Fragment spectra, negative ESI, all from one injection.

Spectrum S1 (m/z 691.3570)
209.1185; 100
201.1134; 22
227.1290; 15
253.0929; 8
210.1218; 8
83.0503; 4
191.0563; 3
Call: Ion formula probably C33H55O15-. Energy setting: 27.5.
Annotated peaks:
  83.0503: C5H7O-
  201.1134: C10H17O4-
  209.1185: C12H17O3-
  227.1290: C12H19O4-
  253.0929: C9H17O8-

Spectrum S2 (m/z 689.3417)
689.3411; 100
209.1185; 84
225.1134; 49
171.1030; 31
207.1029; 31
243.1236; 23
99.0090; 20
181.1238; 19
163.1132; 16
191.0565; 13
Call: A weak lead: MGDG 24:4;O5, C33H54O15, [M-H]-. Energy setting: 27.5.
Annotated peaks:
  99.0090: C4H3O3-
  163.1132: C11H15O-
  171.1030: C9H15O3-
  181.1238: C11H17O2-
  191.0565: C7H11O6-
  207.1029: C12H15O3-
  209.1185: C12H17O3-
  225.1134: C12H17O4-
  243.1236: C12H19O5-
  689.3411: C33H53O15- (precursor)

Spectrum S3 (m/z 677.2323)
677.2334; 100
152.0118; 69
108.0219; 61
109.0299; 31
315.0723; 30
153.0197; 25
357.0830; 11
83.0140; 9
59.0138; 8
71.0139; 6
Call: Fragments with one fitting formula: 109.0299 C6H5O2-, 83.0140 C4H3O2-, 71.0139 C3H3O2-, 59.0138 C2H3O2-. Formula candidates: C28H42N2O15P- (score 0.10, explains 100%). Energy setting: 27.5.

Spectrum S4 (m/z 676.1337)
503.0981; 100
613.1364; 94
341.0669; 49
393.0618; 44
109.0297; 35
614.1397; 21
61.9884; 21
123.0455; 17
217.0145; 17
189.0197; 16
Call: Fragments with one fitting formula: 123.0455 C7H7O2-, 109.0297 C6H5O2-. Energy setting: 27.5.

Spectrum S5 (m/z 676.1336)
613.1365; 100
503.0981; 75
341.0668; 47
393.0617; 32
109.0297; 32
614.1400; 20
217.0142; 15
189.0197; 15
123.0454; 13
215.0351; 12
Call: Fragments with one fitting formula: 123.0454 C7H7O2-, 109.0297 C6H5O2-. Energy setting: 27.5.

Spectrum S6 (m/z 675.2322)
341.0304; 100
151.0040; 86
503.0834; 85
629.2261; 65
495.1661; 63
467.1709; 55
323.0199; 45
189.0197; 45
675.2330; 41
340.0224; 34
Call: Unassigned. Energy setting: 27.5.

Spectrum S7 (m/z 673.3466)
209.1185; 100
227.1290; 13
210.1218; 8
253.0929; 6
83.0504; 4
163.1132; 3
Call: Probably MGDG 24:4;O4, C33H54O14, as [M-H]-. Energy setting: 27.5.
Annotated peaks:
  83.0504: C5H7O-
  209.1185: C12H17O3-
  227.1290: C12H19O4-
  253.0929: C9H17O8-

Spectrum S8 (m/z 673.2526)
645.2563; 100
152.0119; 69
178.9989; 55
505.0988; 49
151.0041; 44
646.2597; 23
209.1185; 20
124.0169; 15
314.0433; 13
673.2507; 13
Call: Unassigned. Energy setting: 27.5.

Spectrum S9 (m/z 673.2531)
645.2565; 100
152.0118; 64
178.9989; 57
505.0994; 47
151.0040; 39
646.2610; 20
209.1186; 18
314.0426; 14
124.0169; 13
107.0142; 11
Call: Unassigned. Energy setting: 27.5.

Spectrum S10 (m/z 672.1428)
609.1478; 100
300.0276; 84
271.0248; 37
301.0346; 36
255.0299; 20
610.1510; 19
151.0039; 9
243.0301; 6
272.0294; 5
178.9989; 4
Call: No confident match or formula. Energy setting: 27.5.

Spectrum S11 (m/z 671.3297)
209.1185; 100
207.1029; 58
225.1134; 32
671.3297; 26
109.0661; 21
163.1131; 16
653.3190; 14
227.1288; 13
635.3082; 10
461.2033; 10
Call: Likely formula C33H52O14 ([M-H]-, ion C33H51O14-). Energy setting: 27.5.
Annotated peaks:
  109.0661: C7H9O-
  163.1131: C11H15O-
  207.1029: C12H15O3-
  209.1185: C12H17O3-
  225.1134: C12H17O4-
  227.1288: C12H19O4-
  461.2033: C21H33O11-
  635.3082: C33H47O12- loss of 2 H2O
  653.3190: C33H49O13- loss of H2O
  671.3297: C33H51O14- (precursor)

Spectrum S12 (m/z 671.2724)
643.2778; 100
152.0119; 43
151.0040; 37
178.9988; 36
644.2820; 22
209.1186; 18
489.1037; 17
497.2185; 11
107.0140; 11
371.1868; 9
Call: Mass differences fit CO to 643.2778. Formula candidates: C35H43O13- (score 0.16, explains 91%). Energy setting: 27.5.

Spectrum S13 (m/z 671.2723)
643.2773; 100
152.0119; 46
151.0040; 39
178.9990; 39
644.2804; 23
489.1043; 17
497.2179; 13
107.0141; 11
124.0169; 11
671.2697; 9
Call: Mass differences fit CO to 643.2773. Formula candidates: C35H43O13- (score 0.15, explains 94%). Energy setting: 27.5.

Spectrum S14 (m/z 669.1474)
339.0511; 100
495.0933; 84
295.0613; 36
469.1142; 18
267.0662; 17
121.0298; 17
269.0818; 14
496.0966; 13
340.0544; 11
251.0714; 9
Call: Tentatively O=C(O)C1=CC(O)C(O)C(OC(=O)C2=Cc3cc(O)c(O)cc3C(c3ccc(O)c(O)c3)C2C(=O)OC2CC(C(=O)O)=CC(O)C2O)C1 or a related isomer (C32H30O16, [M-H]-). Energy setting: 27.5.
Candidates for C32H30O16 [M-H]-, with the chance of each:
  O=C(O)C1=CC(O)C(O)C(OC(=O)C2=Cc3cc(O)c(O)cc3C(c3ccc(O)c(O)c3)C2C(=O)OC2CC(C(=O)O)=CC(O)C2O)C1 (0.35)
  not listed (0.65)
Annotated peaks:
  121.0298: C7H5O2-
  251.0714: C16H11O3-
  267.0662: C16H11O4-
  269.0818: C16H13O4-
  295.0613: C17H11O5-
  339.0511: C18H11O7-
  469.1142: C24H21O10-
  495.0933: C25H19O11-

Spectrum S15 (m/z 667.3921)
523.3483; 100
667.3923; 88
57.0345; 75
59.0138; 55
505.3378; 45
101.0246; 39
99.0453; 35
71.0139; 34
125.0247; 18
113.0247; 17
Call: Fragments with one fitting formula: 125.0247 C6H5O3-, 113.0247 C5H5O3-, 101.0246 C4H5O3-, 99.0453 C5H7O2-, 71.0139 C3H3O2-, 59.0138 C2H3O2-, 57.0345 C3H5O-. Commonly read as 113.0247 (hexuronic acid or hexose fragment), though other structures fit. Formula candidates: C32H59O14- (score 0.29, explains 93%); C33H55N4O10- (score 0.08, explains 100%). Energy setting: 27.5.

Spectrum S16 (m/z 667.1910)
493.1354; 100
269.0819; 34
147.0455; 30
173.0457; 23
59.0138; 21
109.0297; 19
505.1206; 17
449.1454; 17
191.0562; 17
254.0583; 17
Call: Fragments with one fitting formula: 109.0297 C6H5O2-, 59.0138 C2H3O2-. Energy setting: 27.5.

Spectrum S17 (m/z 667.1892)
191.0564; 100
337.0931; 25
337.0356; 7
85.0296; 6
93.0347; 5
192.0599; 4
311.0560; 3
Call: Fragments with one fitting formula: 85.0296 C4H5O2-. Formula candidates: C31H31N4O13- (score 0.09, explains 96%). Energy setting: 27.5.

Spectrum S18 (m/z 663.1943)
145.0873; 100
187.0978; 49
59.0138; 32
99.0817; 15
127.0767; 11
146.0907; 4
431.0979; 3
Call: Fragments with one fitting formula: 145.0873 C7H13O3-, 127.0767 C7H11O2-, 99.0817 C6H11O-, 59.0138 C2H3O2-. Energy setting: 27.5.

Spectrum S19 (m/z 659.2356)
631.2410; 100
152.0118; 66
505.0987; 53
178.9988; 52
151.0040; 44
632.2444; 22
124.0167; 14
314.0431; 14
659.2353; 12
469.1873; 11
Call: Likely formula C33H40O14 ([M-H]-, ion C33H39O14-). Energy setting: 27.5.
Annotated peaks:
  124.0167: C6H4O3-•
  152.0118: C7H4O4-•
  314.0431: C16H10O7-•
  469.1873: C26H29O8-
  505.0987: C23H21O13-
  631.2410: C32H39O13- loss of CO
  659.2353: C33H39O14- (precursor)

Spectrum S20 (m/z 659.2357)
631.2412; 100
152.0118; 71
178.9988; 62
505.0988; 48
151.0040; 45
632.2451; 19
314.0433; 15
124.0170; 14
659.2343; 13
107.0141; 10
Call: Likely formula C33H40O14 ([M-H]-, ion C33H39O14-). Energy setting: 27.5.
Annotated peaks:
  124.0170: C6H4O3-•
  152.0118: C7H4O4-•
  314.0433: C16H10O7-•
  505.0988: C23H21O13-
  631.2412: C32H39O13- loss of CO
  659.2343: C33H39O14- (precursor)

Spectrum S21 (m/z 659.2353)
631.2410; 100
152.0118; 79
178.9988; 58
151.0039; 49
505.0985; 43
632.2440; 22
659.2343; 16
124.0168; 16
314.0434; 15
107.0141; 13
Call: Likely formula C33H40O14 ([M-H]-, ion C33H39O14-). Energy setting: 27.5.
Annotated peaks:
  124.0168: C6H4O3-•
  152.0118: C7H4O4-•
  314.0434: C16H10O7-•
  505.0985: C23H21O13-
  631.2410: C32H39O13- loss of CO
  659.2343: C33H39O14- (precursor)

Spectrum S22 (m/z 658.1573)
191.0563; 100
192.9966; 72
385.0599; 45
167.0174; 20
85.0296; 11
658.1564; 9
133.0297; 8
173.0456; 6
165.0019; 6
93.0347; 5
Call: Ion formula probably C26H32N3O15S-. Energy setting: 27.5.
Candidates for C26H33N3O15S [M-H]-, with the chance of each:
  NC(CCC(=O)NC(CSc1cc(C=CC(=O)OC2CC(O)(C(=O)O)CC(O)C2O)cc(O)c1O)C(=O)NCC(=O)O)C(=O)O (in silico) (0.10)
  NC(CCC(=O)NC(CSc1c(C=CC(=O)OC2CC(O)(C(=O)O)CC(O)C2O)ccc(O)c1O)C(=O)NCC(=O)O)C(=O)O (in silico) (0.06)
  not listed (0.84)
Annotated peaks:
  85.0296: C4H5O2-
  93.0347: C6H5O-
  133.0297: C8H5O2-
  165.0019: C8H5O2S-
  167.0174: C8H7O2S-
  173.0456: C7H9O5-
  191.0563: C7H11O6-
  192.9966: C9H5O3S-
  385.0599: C16H17O9S-
  658.1564: C26H32N3O15S- (precursor)

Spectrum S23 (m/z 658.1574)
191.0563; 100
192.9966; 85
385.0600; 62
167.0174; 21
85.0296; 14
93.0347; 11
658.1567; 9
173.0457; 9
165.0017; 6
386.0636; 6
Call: Ion formula probably C26H32N3O15S-. Energy setting: 27.5.
Candidates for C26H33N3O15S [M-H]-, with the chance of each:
  NC(CCC(=O)NC(CSc1cc(C=CC(=O)OC2CC(O)(C(=O)O)CC(O)C2O)cc(O)c1O)C(=O)NCC(=O)O)C(=O)O (in silico) (0.10)
  NC(CCC(=O)NC(CSc1c(C=CC(=O)OC2CC(O)(C(=O)O)CC(O)C2O)ccc(O)c1O)C(=O)NCC(=O)O)C(=O)O (in silico) (0.06)
  not listed (0.84)
Annotated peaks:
  85.0296: C4H5O2-
  93.0347: C6H5O-
  165.0017: C8H5O2S-
  167.0174: C8H7O2S-
  173.0457: C7H9O5-
  191.0563: C7H11O6-
  192.9966: C9H5O3S-
  385.0600: C16H17O9S-
  658.1567: C26H32N3O15S- (precursor)

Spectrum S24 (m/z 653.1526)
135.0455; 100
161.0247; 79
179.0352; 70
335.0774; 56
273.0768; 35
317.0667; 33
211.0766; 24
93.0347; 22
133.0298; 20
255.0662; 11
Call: Ion formula probably C32H29O15-. Energy setting: 27.5.
Annotated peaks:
  93.0347: C6H5O-
  133.0298: C8H5O2-
  135.0455: C8H7O2-
  161.0247: C9H5O3-
  179.0352: C9H7O4-
  211.0766: C14H11O2-
  255.0662: C15H11O4-
  273.0768: C15H13O5-
  317.0667: C16H13O7-
  335.0774: C16H15O8-

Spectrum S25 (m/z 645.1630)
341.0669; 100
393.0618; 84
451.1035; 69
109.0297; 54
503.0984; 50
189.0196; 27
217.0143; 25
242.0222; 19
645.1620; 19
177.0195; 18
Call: Ion formula probably C34H29O13-. Energy setting: 27.5.
Annotated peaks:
  109.0297: C6H5O2-
  177.0195: C9H5O4-
  341.0669: C18H13O7-
  393.0618: C21H13O8-
  451.1035: C24H19O9-
  503.0984: C27H19O10-
  645.1620: C34H29O13- (precursor)

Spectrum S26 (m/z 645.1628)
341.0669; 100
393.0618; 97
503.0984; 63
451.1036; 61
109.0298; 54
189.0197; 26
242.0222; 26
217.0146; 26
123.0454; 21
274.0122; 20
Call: Ion formula probably C34H29O13-. Energy setting: 27.5.
Annotated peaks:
  109.0298: C6H5O2-
  123.0454: C7H7O2-
  341.0669: C18H13O7-
  393.0618: C21H13O8-
  451.1036: C24H19O9-
  503.0984: C27H19O10-

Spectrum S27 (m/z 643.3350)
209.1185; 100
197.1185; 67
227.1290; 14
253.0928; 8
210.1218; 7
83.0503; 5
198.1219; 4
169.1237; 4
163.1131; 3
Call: Likely formula C32H52O13 ([M-H]-, ion C32H51O13-). Energy setting: 27.5.
Annotated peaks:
  83.0503: C5H7O-
  197.1185: C11H17O3-
  209.1185: C12H17O3-
  227.1290: C12H19O4-
  253.0928: C9H17O8-

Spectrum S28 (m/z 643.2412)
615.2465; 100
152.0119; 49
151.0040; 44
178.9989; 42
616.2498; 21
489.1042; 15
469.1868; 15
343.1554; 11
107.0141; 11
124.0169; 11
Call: Mass differences fit CO to 615.2465. Formula candidates: C33H39O13- (score 0.58, explains 94%); C34H35N4O9- (score 0.11, explains 94%). If right, neutral C33H40O13, [M-H]-. Assuming C33H39O13-: fragments: 615.2465 C32H39O12-, 489.1042 C23H21O12-, 469.1868 C26H29O8-, 343.1554 C20H23O5-. Energy setting: 27.5.

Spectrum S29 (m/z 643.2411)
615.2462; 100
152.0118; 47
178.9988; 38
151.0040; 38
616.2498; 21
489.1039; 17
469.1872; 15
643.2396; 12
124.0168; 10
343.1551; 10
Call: Mass differences fit CO to 615.2462. Formula candidates: C33H39O13- (score 0.60, explains 94%); C34H35N4O9- (score 0.11, explains 94%). If right, neutral C33H40O13, [M-H]-. Assuming C33H39O13-: fragment formulas: 615.2462 C32H39O12-, 489.1039 C23H21O12-, 469.1872 C26H29O8-, 343.1551 C20H23O5-. Energy setting: 27.5.

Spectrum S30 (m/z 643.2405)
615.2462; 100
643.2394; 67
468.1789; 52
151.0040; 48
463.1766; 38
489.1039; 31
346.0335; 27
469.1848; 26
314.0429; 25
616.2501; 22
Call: Mass differences fit CO to 615.2462. Formula candidates: C33H39O13- (score 0.29, explains 89%). Energy setting: 27.5.

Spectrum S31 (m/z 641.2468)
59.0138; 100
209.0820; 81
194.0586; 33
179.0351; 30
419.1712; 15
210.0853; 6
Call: Likely formula C28H38O13 ([M+CH3COO]-, ion C30H41O15-). Energy setting: 27.5.
Candidates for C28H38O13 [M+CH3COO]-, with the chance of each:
  COc1cc(C=CCO)cc(OC)c1OC(C)C(O)c1cc(OC)c(OC2OC(CO)C(O)C(O)C2O)c(OC)c1 (0.22)
  COc1cc(C=CCO)cc(OC)c1OC(CO)Cc1cc(OC)c(OC2OC(CO)C(O)C(O)C2O)c(OC)c1 (in silico) (0.09)
  not listed (0.69)
Annotated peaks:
  59.0138: C2H3O2-
  179.0351: C9H7O4-
  194.0586: C10H10O4-•
  209.0820: C11H13O4-
  419.1712: C22H27O8-

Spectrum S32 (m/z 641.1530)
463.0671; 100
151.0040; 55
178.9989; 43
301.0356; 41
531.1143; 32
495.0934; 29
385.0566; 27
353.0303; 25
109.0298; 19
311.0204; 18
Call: Fragments with one fitting formula: 109.0298 C6H5O2-. Energy setting: 27.5.

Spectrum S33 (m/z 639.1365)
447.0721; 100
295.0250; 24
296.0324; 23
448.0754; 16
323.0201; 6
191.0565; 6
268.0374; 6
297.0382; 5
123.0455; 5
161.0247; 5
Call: Likely formula C31H28O15 ([M-H]-, ion C31H27O15-). Energy setting: 27.5.
Annotated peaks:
  123.0455: C7H7O2-
  161.0247: C9H5O3-
  191.0565: C7H11O6-
  447.0721: C24H15O9-

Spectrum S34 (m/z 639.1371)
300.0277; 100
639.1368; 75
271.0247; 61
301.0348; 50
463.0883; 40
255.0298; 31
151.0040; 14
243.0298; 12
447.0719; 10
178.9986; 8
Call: Tentatively Quercetin-3-O-(6"-feruloyl)-.beta.-galactopyranoside, COc1cc(C=CC(=O)OCC2OC(Oc3c(-c4ccc(O)c(O)c4)oc4cc(O)cc(O)c4c3=O)C(O)C(O)C2O)ccc1O or a related isomer (C31H28O15, [M-H]-). Class: Flavonoids. Energy setting: 27.5.
Candidates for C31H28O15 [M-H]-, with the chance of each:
  Quercetin-3-O-(6"-feruloyl)-.beta.-galactopyranoside, COc1cc(C=CC(=O)OCC2OC(Oc3c(-c4ccc(O)c(O)c4)oc4cc(O)cc(O)c4c3=O)C(O)C(O)C2O)ccc1O (0.38)
  COc1ccc(C=CC(=O)OCC2OC(Oc3c(-c4ccc(O)c(O)c4)oc4cc(O)cc(O)c4c3=O)C(O)C(O)C2O)cc1O (in silico) (0.03)
  not listed (0.59)
Annotated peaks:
  243.0298: C13H7O5-
  300.0277: C15H8O7-•
  301.0348: C15H9O7-
  447.0719: C24H15O9-
  463.0883: C21H19O12-
  639.1368: C31H27O15- (precursor)

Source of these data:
Organism listed for the study: Houttuynia cordata
Mass spectrometer: Q Exactive
Title: Reference metabolome of Houttuynia cordata, several tissues, redundant spectra removed
